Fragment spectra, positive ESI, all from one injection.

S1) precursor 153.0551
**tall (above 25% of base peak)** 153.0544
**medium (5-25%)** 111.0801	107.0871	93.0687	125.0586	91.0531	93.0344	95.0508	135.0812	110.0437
Losses from the precursor: C2H4O2 to 93.0344. Ion formula C8H9O3+; adduct and structure open. A better scan would help confirm this. Eluted at 2.5 min.

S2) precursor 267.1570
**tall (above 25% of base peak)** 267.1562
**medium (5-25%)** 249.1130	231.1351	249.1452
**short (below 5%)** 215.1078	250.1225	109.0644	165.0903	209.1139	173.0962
Losses from the precursor: H2O to 249.1452, 2 H2O to 231.1351. Formula: undetermined. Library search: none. Eluted at 2.5 min.

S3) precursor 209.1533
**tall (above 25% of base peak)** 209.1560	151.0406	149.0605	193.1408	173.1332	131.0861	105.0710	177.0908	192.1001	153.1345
Losses from the precursor: 2 H2O to 173.1332. Formula: undetermined. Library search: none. Eluted at 2.6 min.

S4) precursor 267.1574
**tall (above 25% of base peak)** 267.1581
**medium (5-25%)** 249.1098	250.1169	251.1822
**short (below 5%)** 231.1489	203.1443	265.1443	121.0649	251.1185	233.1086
Tentative composition C15H23O4+. A better scan would help confirm this. Eluted at 2.6 min.

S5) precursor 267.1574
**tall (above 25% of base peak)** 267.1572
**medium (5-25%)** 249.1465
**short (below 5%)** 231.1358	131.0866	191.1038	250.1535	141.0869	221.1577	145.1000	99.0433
Losses from the precursor: H2O to 249.1465, 2 H2O to 231.1358. Main product ions: 249.1465 C15H21O3+, 145.1000 C11H13+, 131.0866 C10H11+, 99.0433 C5H7O2+. Tentative composition C15H23O4+. Eluted at 2.7 min.

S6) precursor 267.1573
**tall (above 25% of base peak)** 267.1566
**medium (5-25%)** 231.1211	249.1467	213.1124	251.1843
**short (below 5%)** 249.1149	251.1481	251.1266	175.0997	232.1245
Losses from the precursor: H2O to 249.1467. Tentative composition C15H23O4+. A better scan would help confirm this. Eluted at 2.7 min.

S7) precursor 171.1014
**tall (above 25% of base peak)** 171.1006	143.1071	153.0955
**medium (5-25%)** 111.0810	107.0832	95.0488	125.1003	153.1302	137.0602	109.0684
Losses from the precursor: CO to 143.1071, C2H4O2 to 111.0810. Ion formula C9H15O3+; adduct and structure open. A better scan would help confirm this. Eluted at 2.7 min.

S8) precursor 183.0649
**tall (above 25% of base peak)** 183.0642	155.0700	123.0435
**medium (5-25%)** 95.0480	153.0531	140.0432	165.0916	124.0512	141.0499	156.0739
Losses from the precursor: CO to 155.0700, C2H4O2 to 123.0435. Tentatively Syringaldehyde, COc1cc(C=O)cc(OC)c1O (C9H10O4, [M+H]+). A better scan would help confirm this. Eluted at 2.7 min.
Structure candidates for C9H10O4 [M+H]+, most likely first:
- Syringaldehyde, COc1cc(C=O)cc(OC)c1O, p=66%
- not listed, p=34%

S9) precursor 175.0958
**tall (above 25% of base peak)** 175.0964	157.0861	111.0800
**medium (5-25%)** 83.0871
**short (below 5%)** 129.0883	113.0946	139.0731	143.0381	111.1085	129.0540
Losses from the precursor: H2O to 157.0861, CH2O2 + H2O to 111.0800. Tentatively Suberic acid, O=C(O)CCCCCCC(=O)O (C8H14O4, [M+H]+). A better scan would help confirm this. Eluted at 2.7 min.
Structure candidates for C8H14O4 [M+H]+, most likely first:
- Suberic acid, O=C(O)CCCCCCC(=O)O, p=56%
- not listed, p=44%

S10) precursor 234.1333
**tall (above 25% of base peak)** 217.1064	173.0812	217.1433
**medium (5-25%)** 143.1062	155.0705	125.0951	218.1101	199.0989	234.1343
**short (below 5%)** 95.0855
Losses from the precursor: NH3 to 217.1064. Main product ions: 217.1064 C10H17O5+, 173.0812 C8H13O4+, 155.0705 C8H11O3+, 143.1062 C8H15O2+, 125.0951 C8H13O+, 95.0855 C7H11+. Tentatively Lactone G (AA-DEG), O=C1CCCCC(=O)OCCOCCO1 (C10H16O5, [M+NH4]+). Eluted at 2.8 min.
Structure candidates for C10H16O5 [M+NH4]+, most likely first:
- Lactone G (AA-DEG), O=C1CCCCC(=O)OCCOCCO1, p=54%
- 6-O-ethenyl 1-O-(2-hydroxyethyl) hexanedioate, C=COC(=O)CCCCC(=O)OCCO, p=4%
- 6-(2-ethenoxyethoxy)-6-oxohexanoic acid, C=COCCOC(=O)CCCCC(=O)O, p=3%
- not listed, p=39%

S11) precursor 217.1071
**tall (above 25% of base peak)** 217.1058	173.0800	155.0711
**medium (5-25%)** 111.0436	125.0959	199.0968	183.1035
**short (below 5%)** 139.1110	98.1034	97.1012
Losses from the precursor: H2O to 199.0968. Tentative composition C10H17O5+. Eluted at 2.8 min.

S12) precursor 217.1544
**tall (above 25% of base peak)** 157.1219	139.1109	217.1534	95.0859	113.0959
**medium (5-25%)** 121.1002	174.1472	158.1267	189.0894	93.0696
Main product ions: 157.1219 C9H17O2+, 139.1109 C9H15O+. C10H21N2O3+; most likely C10H20N2O3 as [M+H]+. No structure assigned. Eluted at 2.9 min.

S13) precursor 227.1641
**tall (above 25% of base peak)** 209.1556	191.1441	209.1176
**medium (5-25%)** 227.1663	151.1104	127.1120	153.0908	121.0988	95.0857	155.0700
Losses from the precursor: 2 H2O to 191.1441. Peaks explained: 191.1441 C13H19O+, 153.0908 C9H13O2+, 151.1104 C10H15O+, 127.1120 C8H15O+. Ion formula C13H23O3+; adduct and structure open. Eluted at 2.9 min.

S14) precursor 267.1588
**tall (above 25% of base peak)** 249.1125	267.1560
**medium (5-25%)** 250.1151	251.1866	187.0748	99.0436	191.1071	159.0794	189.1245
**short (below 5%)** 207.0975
Tentative composition C13H24NaO4+. Another ion of the same compound would help confirm this. Eluted at 2.9 min.

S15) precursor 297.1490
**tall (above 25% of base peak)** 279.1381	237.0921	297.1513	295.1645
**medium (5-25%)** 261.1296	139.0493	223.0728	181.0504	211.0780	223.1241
Losses from the precursor: H2O to 279.1381. C19H21O3+; most likely C19H20O3 as [M+H]+. No structure assigned. A better scan would help confirm this. Eluted at 3.0 min.
Structure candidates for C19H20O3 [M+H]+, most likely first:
- Cryptotanshinone, CC1COC2=C1C(=O)C(=O)c1c2ccc2c1CCCC2(C)C, p=17%
- not listed, p=83%

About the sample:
Organism listed for the study: Homo sapiens
Acquired on: maXis
Preparation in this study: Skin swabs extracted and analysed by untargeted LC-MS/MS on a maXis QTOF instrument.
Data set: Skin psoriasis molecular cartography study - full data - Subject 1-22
Tags: Skin, Psoriasis
